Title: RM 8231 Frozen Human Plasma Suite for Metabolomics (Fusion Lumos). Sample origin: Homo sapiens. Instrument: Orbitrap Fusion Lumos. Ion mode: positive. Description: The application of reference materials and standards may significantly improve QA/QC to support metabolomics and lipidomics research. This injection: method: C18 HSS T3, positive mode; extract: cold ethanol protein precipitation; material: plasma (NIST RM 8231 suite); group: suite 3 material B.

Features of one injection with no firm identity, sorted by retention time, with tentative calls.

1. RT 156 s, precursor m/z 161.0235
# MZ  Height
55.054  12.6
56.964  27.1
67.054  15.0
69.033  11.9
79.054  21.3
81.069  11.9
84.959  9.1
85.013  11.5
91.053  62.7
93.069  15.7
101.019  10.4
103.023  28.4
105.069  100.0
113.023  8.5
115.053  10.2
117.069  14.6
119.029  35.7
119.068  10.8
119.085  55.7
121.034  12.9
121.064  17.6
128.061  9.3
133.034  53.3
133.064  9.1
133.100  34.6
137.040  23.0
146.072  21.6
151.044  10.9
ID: Unassigned.

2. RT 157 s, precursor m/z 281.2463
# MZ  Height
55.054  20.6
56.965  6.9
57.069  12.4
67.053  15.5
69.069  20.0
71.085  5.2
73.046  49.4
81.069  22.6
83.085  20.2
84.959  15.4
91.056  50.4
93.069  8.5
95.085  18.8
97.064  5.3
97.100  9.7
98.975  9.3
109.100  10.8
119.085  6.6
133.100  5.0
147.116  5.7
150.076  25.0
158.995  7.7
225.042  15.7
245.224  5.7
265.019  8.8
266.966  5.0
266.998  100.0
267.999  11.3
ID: Ion formula C18H33O2+; adduct and structure open. Some main peaks are unassigned, so the spectrum may be mixed.

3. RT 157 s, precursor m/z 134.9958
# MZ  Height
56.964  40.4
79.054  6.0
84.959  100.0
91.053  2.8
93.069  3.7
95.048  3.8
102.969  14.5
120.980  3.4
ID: Reads as calcium adduct ion (CaC2H7O4+).

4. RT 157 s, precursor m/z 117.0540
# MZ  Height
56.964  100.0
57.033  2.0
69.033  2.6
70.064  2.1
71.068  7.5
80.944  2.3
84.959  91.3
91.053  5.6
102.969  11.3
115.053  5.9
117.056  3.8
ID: Tentative composition C5H9O3+. The call may need more than this one scan. Some main peaks are unassigned, so the spectrum may be mixed.

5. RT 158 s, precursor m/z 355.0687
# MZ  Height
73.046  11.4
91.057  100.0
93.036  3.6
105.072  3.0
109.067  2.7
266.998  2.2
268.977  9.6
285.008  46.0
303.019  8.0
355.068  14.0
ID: Likely siloxane background ion.

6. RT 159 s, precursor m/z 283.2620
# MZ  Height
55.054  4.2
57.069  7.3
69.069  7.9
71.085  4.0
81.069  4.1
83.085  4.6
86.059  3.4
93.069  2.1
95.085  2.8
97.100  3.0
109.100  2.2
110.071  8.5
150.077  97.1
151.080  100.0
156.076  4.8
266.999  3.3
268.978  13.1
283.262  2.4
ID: Ion formula C18H35O2+; adduct and structure open. A better scan would help confirm this. Some main peaks are unassigned, so the spectrum may be mixed.

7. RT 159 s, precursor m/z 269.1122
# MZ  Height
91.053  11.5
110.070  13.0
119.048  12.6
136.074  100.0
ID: Tentatively Tyrosyl-Serine, NC(Cc1ccc(O)cc1)C(=O)NC(CO)C(=O)O or a related isomer (C12H16N2O5, [M+H]+).
Chance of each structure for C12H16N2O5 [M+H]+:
  Tyrosyl-Serine, NC(Cc1ccc(O)cc1)C(=O)NC(CO)C(=O)O: 56%
  NC(COC(=O)C(N)Cc1ccc(O)cc1)C(=O)O: 3%
  not listed: 41%
Annotated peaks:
  91.053: C7H7+
  119.048: C8H7O+
  136.074: C8H10NO+

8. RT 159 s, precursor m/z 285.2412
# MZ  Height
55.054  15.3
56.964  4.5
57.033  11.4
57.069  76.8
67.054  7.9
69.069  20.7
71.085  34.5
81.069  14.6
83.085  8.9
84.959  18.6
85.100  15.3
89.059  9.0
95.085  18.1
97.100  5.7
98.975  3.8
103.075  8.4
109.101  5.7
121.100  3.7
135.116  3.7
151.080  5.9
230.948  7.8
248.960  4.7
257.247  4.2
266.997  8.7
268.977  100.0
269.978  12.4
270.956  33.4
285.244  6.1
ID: Ion formula C17H33O3+; adduct and structure open.
Annotated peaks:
  55.054: C4H7+
  57.033: C3H5O+
  57.069: C4H9+
  67.054: C5H7+
  69.069: C5H9+
  71.085: C5H11+
  81.069: C6H9+
  83.085: C6H11+
  85.100: C6H13+
  95.085: C7H11+
  97.100: C7H13+
  103.075: C5H11O2+
  109.101: C8H13+

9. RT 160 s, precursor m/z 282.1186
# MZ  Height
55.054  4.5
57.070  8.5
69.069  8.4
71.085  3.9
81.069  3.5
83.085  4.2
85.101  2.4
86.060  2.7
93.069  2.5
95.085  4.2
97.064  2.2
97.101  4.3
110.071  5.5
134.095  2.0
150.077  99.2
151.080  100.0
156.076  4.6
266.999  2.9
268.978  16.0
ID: Ion formula C11H16N5O4+; adduct and structure open. Some main peaks are unassigned, so the spectrum may be mixed.

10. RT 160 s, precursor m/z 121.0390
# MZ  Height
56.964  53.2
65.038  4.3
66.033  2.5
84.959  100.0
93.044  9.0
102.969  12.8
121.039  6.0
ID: Tentative composition C6H5N2O+. Some main peaks are unassigned, so the spectrum may be mixed.

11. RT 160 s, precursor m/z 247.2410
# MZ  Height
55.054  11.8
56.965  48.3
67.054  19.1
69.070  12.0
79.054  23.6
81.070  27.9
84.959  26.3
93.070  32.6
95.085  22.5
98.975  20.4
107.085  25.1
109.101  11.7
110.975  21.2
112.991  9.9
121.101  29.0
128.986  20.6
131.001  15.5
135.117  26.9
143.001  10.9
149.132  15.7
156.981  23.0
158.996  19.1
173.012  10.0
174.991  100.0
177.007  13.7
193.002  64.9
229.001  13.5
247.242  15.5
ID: Ion formula C18H31+; adduct and structure open. May be an in-source fragment. Some main peaks are unassigned, so the spectrum may be mixed.

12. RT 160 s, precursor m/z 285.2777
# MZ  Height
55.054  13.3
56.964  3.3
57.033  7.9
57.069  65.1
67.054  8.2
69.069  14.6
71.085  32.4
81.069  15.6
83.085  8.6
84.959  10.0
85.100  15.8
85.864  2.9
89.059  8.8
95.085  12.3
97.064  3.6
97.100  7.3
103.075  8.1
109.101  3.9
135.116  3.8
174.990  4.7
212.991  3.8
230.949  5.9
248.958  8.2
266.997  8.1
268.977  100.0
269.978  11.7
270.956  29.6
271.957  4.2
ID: Ion formula C18H37O2+; adduct and structure open. Class: Fatty Acyls.
Annotated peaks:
  55.054: C4H7+
  57.033: C3H5O+
  57.069: C4H9+
  67.054: C5H7+
  69.069: C5H9+
  71.085: C5H11+
  81.069: C6H9+
  83.085: C6H11+
  85.100: C6H13+
  95.085: C7H11+
  97.100: C7H13+
  103.075: C5H11O2+

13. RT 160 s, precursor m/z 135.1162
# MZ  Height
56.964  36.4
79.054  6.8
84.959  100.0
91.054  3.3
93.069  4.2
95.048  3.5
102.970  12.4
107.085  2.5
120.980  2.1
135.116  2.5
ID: Tentative composition C10H15+. This ion alone may not settle the call. Some main peaks are unassigned, so the spectrum may be mixed.

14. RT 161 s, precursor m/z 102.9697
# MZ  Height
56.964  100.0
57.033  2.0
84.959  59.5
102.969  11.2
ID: Reads as calcium adduct ion (CaCH3O3+).

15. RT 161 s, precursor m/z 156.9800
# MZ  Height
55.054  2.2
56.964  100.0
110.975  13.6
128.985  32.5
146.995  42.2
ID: Neutral losses: CO to 128.985, CH2O2 to 110.975.

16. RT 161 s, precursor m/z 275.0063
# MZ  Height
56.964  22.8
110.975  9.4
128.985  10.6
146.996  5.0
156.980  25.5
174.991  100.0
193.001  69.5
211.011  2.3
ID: Likely metal adduct ion.

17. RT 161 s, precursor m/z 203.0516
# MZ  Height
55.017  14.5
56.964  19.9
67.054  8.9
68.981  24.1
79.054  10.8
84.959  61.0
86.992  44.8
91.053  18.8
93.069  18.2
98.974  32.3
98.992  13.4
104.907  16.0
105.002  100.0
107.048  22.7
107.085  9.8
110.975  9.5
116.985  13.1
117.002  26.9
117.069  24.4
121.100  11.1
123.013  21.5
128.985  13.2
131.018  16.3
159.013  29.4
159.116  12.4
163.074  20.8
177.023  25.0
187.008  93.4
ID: Small ions: 117.069 C9H9+, 91.053 C7H7+, 79.054 C6H7+. Commonly read as 91.053 (benzyl or tropylium), though other structures fit.

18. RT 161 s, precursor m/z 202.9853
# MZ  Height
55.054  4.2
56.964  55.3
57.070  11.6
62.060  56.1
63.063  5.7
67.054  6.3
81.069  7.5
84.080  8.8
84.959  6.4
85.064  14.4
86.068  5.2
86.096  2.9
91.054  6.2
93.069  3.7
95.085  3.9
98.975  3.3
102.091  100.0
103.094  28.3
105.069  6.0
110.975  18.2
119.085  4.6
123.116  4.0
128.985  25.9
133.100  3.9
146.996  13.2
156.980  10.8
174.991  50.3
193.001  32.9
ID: Neutral losses: CO to 174.991, CH2O2 to 156.980, C2H2O3 to 128.985.

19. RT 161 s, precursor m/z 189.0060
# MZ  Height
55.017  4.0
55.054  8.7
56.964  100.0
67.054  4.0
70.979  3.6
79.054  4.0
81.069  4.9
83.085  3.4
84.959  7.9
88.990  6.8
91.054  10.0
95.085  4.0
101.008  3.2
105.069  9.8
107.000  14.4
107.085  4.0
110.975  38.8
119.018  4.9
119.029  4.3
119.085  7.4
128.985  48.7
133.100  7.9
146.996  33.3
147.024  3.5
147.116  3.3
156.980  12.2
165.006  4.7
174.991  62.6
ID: Neutral losses: CH4O to 156.980, C2H2O to 146.996, C2H4O2 to 128.985, C5H8O4 to 56.964.
